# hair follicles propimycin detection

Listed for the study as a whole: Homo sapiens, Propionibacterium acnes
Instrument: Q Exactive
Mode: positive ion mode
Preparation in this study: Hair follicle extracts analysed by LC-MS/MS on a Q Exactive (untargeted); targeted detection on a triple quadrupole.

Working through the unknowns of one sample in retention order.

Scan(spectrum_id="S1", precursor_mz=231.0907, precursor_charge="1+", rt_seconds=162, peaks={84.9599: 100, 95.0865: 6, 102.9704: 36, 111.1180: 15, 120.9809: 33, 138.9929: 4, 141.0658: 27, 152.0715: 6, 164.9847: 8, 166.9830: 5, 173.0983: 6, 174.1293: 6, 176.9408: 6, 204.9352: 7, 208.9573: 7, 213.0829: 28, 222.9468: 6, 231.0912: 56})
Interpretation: Reads as calcium adduct ion (CaC9H19O4+).

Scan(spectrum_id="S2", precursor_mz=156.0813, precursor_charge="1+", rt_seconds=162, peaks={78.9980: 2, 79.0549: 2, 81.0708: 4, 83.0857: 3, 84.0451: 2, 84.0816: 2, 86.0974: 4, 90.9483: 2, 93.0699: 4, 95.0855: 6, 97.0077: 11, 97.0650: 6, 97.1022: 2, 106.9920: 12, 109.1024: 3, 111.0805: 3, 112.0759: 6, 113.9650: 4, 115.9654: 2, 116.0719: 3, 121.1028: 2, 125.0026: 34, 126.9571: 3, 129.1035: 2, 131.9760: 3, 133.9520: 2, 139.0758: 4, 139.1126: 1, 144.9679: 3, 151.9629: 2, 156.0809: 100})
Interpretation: Losses from the precursor: C3H9N to 97.0077. No formula scored well. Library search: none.

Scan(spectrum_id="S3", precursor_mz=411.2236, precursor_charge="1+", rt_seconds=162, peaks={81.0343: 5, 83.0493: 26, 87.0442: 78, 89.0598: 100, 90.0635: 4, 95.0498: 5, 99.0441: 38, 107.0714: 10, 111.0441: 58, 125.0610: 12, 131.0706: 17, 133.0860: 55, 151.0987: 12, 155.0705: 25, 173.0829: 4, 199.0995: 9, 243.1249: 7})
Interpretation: Likely formula C18H34O10 ([M+H]+, ion C18H35O10+).
Chance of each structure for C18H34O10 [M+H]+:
- OCCOCCOCCOC1COC2C(OCCOCCOCCO)COC12 (in silico), p=0.10
- something else, p=0.90
Fragment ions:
- 81.0343 C5H5O+
- 83.0493 C5H7O+
- 87.0442 C4H7O2+
- 89.0598 C4H9O2+
- 95.0498 C6H7O+
- 99.0441 C5H7O2+
- 111.0441 C6H7O2+
- 131.0706 C6H11O3+
- 133.0860 C6H13O3+
- 155.0705 C8H11O3+
